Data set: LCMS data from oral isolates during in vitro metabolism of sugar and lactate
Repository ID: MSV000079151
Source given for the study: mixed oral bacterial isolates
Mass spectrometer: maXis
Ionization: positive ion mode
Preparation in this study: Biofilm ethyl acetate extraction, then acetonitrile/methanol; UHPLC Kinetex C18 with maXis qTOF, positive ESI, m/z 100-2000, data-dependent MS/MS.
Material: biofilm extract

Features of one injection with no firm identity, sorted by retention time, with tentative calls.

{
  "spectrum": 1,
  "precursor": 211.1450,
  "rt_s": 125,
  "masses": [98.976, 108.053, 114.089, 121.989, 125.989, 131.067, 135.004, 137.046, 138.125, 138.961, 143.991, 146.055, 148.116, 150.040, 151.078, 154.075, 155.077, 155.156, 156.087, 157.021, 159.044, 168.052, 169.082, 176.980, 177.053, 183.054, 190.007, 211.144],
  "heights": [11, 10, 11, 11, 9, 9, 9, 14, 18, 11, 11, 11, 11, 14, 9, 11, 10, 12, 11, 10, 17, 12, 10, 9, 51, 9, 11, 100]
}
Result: Best ion formula, uncertain: C11H19N2O2+. This scan alone may not settle the call. Much of the strong signal is not assigned to this ion.

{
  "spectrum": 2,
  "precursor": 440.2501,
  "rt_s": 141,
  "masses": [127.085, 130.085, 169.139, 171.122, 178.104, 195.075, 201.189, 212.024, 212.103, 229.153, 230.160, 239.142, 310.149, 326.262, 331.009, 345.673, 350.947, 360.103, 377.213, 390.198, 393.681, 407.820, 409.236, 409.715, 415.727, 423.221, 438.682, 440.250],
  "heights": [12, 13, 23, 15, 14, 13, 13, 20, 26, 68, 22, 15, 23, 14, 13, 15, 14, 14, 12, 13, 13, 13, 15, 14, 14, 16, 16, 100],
  "label": ["C6H11N2O+", "", "", "C7H15N4O+", "", "", "", "", "C9H14N3O3+", "C11H21N2O3+", "C9H20N5O2+", "C17H19O+", "C13H20N5O4+", "", "", "", "", "", "C19H29N4O4+", "", "", "", "", "", "", "C20H31N4O6+", "", "precursor"]
}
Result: Ion C20H34N5O6+, likely [M+H]+ of C20H33N5O6; structure open. This scan alone may not settle the call. Estimated probability 0.78.

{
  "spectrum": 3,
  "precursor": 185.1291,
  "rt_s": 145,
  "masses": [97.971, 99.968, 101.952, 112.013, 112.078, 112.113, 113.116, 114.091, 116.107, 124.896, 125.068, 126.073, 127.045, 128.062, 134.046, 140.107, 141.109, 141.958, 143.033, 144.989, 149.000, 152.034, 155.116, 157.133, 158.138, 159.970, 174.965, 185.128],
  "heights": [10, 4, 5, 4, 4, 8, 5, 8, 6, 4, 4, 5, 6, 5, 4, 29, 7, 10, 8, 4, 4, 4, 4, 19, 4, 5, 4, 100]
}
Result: Best ion formula, uncertain: C9H17N2O2+.

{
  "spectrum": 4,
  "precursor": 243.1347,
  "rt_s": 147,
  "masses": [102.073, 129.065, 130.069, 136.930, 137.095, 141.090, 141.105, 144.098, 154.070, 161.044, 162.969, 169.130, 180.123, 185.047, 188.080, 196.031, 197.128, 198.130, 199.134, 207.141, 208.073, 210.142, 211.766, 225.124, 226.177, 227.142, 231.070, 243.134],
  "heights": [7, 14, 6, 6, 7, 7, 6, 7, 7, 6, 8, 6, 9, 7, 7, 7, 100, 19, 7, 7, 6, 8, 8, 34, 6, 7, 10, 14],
  "label": ["", "C5H9N2O2+", "", "", "C9H13O+", "C8H13O2+", "", "", "", "", "", "", "", "", "", "", "C10H17N2O2+", "", "", "", "", "", "", "C11H17N2O3+", "", "", "", "precursor"]
}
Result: Ion C11H19N2O4+, likely [M+H]+ of C11H18N2O4; structure open. Estimated probability 0.73.

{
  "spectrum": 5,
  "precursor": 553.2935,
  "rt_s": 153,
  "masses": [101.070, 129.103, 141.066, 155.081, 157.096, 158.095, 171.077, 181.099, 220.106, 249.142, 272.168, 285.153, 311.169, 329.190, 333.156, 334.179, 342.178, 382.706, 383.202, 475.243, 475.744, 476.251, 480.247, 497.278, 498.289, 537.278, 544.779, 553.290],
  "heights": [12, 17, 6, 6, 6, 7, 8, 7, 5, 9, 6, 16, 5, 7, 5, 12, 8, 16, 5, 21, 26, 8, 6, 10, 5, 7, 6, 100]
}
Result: Neutral losses: C6H6 to 475.243. Fragments with one fitting formula: 101.070 C4H9N2O+. No confident formula. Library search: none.

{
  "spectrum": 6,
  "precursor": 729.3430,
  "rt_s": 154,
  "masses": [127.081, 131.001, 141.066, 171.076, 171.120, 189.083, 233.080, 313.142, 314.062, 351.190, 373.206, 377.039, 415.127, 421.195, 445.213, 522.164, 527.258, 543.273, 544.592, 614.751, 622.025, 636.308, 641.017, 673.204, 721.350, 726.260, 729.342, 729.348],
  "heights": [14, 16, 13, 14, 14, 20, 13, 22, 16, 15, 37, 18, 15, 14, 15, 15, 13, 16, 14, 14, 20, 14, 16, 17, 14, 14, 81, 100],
  "label": ["", "", "C6H9N2O2+", "C7H11N2O3+", "", "", "", "", "", "", "", "", "", "", "", "", "", "", "", "", "", "C26H46N5O13+", "", "", "", "", "precursor", "precursor"]
}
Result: Best ion formula, uncertain: C30H49N8O13+. This spectrum alone may not be enough to confirm it. Estimated probability 0.54.

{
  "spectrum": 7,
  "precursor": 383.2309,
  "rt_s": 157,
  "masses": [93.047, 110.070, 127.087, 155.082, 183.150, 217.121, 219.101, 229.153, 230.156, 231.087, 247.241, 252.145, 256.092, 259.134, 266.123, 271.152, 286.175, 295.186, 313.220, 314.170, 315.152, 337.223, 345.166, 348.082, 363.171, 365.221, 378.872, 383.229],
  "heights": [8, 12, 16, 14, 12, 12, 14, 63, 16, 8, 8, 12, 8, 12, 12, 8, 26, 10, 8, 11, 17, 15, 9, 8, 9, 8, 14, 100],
  "label": ["", "C5H8N3+", "C6H11N2O+", "C7H11N2O2+", "C10H19N2O+", "C14H17O2+", "C13H15O3+", "C11H21N2O3+", "", "", "", "", "C10H14N3O5+", "C16H19O3+", "", "", "C13H24N3O4+", "", "C15H29N4O3+", "C14H24N3O5+", "", "C17H29N4O3+", "", "", "", "C18H29N4O4+", "", "precursor"]
}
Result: Ion C18H31N4O5+, likely [M+H]+ of C18H30N4O5; structure open. Estimated probability 0.82.
Chance of each structure for C18H30N4O5 [M+H]+: CCC(C)C(NC(=O)C1CCCN1C(=O)CNC(=O)C1CCCN1)C(=O)O (in silico): 0.05; CC(C)CC(NC(=O)C1CCCN1C(=O)CNC(=O)C1CCCN1)C(=O)O (in silico): 0.05; something else: 0.90

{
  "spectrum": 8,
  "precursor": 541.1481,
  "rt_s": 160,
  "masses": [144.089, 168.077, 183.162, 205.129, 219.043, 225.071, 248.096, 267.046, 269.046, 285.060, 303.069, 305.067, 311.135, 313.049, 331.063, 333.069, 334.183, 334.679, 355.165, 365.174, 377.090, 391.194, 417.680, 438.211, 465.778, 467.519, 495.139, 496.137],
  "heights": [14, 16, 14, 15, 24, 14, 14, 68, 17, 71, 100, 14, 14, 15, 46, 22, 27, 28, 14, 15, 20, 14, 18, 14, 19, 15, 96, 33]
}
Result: Neutral losses: CH2O2 to 495.139. Candidate ion formulas, none certain: C26H25N2O11+ (score 0.16, explains 84%); C27H29N2O6S2+ (score 0.10, explains 84%). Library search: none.

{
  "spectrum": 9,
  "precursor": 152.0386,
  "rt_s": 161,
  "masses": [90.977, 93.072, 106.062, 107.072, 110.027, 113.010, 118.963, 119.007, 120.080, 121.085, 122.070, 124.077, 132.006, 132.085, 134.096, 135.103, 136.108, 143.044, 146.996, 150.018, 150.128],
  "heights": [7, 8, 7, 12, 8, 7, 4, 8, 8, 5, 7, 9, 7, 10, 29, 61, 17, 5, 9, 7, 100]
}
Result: No confident formula. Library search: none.

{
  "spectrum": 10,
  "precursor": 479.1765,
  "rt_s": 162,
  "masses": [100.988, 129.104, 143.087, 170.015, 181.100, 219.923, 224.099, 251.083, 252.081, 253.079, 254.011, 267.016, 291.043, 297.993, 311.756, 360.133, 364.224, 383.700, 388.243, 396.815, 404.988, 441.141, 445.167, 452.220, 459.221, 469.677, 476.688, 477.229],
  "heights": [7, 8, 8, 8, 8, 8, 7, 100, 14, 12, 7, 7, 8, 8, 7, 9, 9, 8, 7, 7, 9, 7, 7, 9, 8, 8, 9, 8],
  "label": ["C3HO4+", "C6H13N2O+", "C8H15S+", "", "", "", "C8H15N3NaO3+", "", "", "", "", "", "", "", "", "", "", "", "", "", "", "", "", "", "", "", "", ""]
}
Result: Tentatively cyclo(methionylpropyl), CSCCC1NC(=O)C2CCCN2C1=O or a related isomer (C10H16N2O2S, [2M+Na]+). This ion alone may not settle the call. Estimated probability 0.54.

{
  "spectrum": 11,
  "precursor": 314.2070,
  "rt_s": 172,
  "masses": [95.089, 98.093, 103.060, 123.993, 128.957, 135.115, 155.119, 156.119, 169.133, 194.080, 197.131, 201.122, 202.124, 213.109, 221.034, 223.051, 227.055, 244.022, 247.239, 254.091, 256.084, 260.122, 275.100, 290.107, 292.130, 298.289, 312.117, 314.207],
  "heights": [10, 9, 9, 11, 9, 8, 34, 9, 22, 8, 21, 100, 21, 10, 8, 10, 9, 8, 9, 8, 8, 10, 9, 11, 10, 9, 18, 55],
  "label": ["", "", "", "", "", "C10H15+", "C8H15N2O+", "", "C9H17N2O+", "", "", "C9H17N2O3+", "", "", "", "", "", "", "", "", "", "", "", "", "", "", "", "precursor"]
}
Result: Best ion formula, uncertain: C15H28N3O4+. This scan alone may not settle the call. Estimated probability 0.86.
Chance of each structure for C15H27N3O4 [M+H]+: CC(C)CC(N)C(=O)N1CCC(C(=O)NC(C)C(=O)O)CC1: 0.15; something else: 0.85

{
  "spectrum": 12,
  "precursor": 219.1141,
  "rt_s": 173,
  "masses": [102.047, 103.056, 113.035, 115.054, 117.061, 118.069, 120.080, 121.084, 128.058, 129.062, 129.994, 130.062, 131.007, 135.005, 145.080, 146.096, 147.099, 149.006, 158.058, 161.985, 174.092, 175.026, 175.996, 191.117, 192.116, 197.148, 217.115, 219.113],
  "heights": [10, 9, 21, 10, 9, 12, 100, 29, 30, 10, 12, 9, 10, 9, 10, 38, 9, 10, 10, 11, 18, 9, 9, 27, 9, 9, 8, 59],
  "label": ["", "", "C4H5N2O2+", "C9H7+", "", "", "C8H10N+", "", "", "", "", "", "", "", "", "C10H12N+", "", "", "", "", "C11H12NO+", "", "", "C11H15N2O+", "", "", "", "precursor"]
}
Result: Ion C12H15N2O2+, likely [M+H]+ of C12H14N2O2; structure open. Estimated probability 0.79.

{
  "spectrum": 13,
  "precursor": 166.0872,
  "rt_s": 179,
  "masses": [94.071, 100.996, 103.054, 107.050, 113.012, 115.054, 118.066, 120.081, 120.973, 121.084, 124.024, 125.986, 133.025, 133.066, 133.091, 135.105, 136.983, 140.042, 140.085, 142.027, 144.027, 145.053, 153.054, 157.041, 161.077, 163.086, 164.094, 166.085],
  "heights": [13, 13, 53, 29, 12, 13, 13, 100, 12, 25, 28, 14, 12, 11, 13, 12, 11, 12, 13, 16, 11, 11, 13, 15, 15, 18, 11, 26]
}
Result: Ion C9H12NO2+, likely [M+H]+ of C9H11NO2; structure open. Much of the strong signal is not assigned to this ion.

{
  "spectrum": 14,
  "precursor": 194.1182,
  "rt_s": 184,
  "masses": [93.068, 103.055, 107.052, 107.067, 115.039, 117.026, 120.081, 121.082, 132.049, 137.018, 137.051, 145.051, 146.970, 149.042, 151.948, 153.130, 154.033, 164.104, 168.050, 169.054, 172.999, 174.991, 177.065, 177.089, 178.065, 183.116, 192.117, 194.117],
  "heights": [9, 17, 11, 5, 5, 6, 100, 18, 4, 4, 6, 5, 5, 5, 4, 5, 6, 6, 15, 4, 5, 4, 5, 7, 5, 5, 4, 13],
  "label": ["", "C8H7+", "", "", "", "", "C8H10N+", "", "", "", "", "", "", "", "", "", "", "", "", "", "", "", "", "C11H13O2+", "", "", "", "precursor"]
}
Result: Ion C11H16NO2+, likely [M+H]+ of C11H15NO2; structure open. Estimated probability 0.85.
Chance of each structure for C11H15NO2 [M+H]+: Ethyl L-phenylalanate, CCOC(=O)C(N)Cc1ccccc1: 0.38; something else: 0.62

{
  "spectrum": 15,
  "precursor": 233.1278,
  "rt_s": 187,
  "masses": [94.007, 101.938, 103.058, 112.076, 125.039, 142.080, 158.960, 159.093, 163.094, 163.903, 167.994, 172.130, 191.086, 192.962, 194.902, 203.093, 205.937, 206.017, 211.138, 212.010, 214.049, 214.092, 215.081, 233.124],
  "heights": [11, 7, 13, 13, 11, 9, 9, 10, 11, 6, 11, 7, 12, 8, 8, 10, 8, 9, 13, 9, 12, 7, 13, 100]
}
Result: The ion is C11H18N2NaO2+. This ion alone may not settle the call.

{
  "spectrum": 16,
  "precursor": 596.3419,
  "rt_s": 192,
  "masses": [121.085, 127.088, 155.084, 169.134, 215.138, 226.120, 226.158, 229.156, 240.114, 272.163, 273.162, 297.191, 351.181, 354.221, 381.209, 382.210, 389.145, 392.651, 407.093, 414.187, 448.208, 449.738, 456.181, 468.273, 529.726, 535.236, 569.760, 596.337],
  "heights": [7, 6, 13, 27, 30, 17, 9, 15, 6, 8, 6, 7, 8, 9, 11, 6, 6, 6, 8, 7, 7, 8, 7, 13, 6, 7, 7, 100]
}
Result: Fragments with one fitting formula: 121.085 C5H13O3+. No confident formula. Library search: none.

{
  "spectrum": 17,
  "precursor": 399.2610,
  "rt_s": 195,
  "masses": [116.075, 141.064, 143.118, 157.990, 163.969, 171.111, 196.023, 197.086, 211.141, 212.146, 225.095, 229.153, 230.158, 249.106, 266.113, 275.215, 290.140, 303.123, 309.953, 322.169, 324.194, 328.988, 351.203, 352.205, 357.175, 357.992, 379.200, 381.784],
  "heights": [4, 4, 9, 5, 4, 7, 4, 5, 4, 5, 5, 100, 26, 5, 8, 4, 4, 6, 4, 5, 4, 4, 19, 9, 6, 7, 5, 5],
  "label": ["", "C6H9N2O2+", "C7H15N2O+", "", "", "C8H15N2O2+", "C8H6NO5+", "C4H13N4O5+", "", "", "", "C11H21N2O3+", "", "", "", "", "", "", "", "", "", "", "C17H27N4O4+", "", "", "", "", ""]
}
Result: Ion C19H35N4O5+, likely [M+H]+ of C19H34N4O5; structure open. Estimated probability 0.86.
Chance of each structure for C19H34N4O5 [M+H]+: CCC(C)C(NC(=O)C1CCCN1C(=O)C(NC(=O)C(C)N)C(C)C)C(=O)O: 0.20; CCC(C)C(NC(=O)C1CCCN1C(=O)C(NC(=O)CN)C(C)CC)C(=O)O (in silico): 0.03; something else: 0.77

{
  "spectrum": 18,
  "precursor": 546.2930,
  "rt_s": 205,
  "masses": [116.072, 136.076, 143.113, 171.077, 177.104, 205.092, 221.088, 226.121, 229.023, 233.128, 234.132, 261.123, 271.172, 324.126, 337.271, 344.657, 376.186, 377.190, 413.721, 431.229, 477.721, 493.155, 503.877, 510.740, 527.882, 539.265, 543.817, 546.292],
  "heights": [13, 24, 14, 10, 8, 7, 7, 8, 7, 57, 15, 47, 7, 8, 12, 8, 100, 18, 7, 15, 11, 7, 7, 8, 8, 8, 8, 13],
  "label": ["", "C8H10NO+", "", "C7H11N2O3+", "", "C6H13N4O4+", "C6H13N4O5+", "C15H16NO+", "", "C13H17N2O2+", "", "C14H17N2O3+", "", "C13H18N5O5+", "", "", "", "", "", "C22H31N4O5+", "", "", "", "", "", "", "", "precursor"]
}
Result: Ion C27H40N5O7+, likely [M+H]+ of C27H39N5O7; structure open. Class: Polypeptides. This scan alone may not settle the call. Estimated probability 0.93.

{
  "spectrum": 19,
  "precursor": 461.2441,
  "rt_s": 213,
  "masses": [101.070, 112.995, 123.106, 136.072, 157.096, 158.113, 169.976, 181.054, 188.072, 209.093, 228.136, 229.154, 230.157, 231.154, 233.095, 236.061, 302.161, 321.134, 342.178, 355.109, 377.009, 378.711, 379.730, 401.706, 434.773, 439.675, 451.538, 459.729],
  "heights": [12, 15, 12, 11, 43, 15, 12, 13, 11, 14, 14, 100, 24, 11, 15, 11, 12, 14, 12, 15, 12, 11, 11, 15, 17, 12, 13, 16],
  "label": ["C4H9N2O+", "", "", "C3H10N3O3+", "C7H13N2O2+", "", "C2H4NO6S+", "", "", "", "", "C11H21N2O3+", "", "C11H23N2OS+", "", "", "C14H24NO6+", "C14H25O6S+", "C19H24N3O3+", "", "", "", "", "", "", "", "", ""]
}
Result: Ion C20H37N4O6S+, likely [M+H]+ of C20H36N4O6S; structure open. Class: Carboxylic acids and derivatives. This scan alone may not settle the call. Estimated probability 0.90.
Chance of each structure for C20H36N4O6S [M+H]+: CCC(C)C(NC(=O)C1CCCN1C(=O)C(CCSC)NC(=O)C(N)C(C)O)C(=O)O (in silico): 0.11; CSCCC(NC(=O)C(N)C(C)O)C(=O)N1CCCC1C(=O)NC(CC(C)C)C(=O)O (in silico): 0.05; something else: 0.84
